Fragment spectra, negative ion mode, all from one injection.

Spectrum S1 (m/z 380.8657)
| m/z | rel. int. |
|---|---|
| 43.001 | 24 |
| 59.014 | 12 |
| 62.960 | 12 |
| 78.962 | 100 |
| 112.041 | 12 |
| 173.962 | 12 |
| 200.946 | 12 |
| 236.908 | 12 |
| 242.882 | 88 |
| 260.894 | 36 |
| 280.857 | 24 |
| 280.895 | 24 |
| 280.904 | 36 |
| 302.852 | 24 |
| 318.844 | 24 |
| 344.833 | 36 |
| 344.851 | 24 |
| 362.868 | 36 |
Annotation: Reads as inorganic or metal-containing ion. (p = 0.65). Retention 9.7 min.

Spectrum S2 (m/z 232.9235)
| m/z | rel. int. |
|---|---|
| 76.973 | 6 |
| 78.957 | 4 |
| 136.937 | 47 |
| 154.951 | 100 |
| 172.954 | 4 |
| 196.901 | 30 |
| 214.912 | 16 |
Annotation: Reads as inorganic or metal-containing ion. (p = 0.80) The spectrum may be mixed. Retention 9.6 min.

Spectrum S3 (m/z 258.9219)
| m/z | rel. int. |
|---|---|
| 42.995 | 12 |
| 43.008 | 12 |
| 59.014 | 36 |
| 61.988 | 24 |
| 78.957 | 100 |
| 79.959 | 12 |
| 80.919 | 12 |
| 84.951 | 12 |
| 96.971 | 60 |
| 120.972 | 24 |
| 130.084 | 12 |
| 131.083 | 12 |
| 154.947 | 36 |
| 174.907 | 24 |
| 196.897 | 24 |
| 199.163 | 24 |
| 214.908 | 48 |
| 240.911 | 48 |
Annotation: Reads as inorganic or metal-containing ion. (p = 0.65) The spectrum may be mixed. Retention 9.7 min.

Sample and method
Organism or sample type: Homo sapiens
Mass spectrometer: ABI Sciex 6600 TripleTOF
Run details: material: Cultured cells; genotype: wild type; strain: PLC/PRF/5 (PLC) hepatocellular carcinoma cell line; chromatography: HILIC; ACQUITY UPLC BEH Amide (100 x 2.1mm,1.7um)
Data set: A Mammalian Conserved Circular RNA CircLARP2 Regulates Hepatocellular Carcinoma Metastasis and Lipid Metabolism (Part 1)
